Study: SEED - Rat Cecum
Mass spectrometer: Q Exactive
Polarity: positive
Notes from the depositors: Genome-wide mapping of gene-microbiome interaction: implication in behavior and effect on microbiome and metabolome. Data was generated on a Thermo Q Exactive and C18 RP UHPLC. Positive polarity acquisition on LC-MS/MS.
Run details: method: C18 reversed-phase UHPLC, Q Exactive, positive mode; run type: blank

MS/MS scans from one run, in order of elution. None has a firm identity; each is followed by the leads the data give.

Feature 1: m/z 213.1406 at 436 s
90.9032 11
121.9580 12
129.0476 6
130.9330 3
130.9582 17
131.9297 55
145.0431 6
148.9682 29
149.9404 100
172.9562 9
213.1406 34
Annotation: Reads as inorganic or metal-containing ion. A better scan would help confirm this. Estimated probability 0.62.

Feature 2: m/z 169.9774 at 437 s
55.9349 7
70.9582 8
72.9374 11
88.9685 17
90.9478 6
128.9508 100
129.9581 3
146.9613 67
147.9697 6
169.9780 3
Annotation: Reads as inorganic or metal-containing ion. Estimated probability 0.80.

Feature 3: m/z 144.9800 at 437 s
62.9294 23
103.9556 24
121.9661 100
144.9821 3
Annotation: Reads as inorganic or metal-containing ion. A better scan would help confirm this. Estimated probability 0.78.

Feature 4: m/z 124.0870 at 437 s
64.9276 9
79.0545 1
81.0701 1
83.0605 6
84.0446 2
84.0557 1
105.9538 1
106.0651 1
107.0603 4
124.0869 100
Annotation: Composition C6H10N3+; not identified further. A better scan would help confirm this.

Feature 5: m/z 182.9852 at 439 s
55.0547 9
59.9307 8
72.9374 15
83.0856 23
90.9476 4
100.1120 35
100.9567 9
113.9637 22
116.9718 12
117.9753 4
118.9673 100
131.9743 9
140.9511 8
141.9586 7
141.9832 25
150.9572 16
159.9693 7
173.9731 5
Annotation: Reads as inorganic or metal-containing ion. Estimated probability 0.80.

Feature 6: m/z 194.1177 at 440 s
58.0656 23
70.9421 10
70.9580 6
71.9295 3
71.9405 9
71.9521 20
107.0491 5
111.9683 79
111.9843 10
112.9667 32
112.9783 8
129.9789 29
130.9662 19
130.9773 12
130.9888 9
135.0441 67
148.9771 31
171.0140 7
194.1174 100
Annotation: Likely formula C11H16NO2 ([M]+, ion C11H16NO2+). Much of the strong signal is not assigned to this ion.

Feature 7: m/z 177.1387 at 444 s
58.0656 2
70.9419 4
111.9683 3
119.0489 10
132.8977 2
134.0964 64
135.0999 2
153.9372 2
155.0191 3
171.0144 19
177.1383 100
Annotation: Likely formula C11H16N2 ([M+H]+, ion C11H17N2+). Estimated probability 0.73.
Peaks:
  m/z 177.1383 C11H17N2+ (precursor)
  m/z 134.0964 C9H12N+ (C2H5N lost)

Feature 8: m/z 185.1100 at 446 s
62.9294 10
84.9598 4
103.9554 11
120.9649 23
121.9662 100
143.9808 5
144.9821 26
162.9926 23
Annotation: Reads as inorganic or metal-containing ion. Estimated probability 0.80.
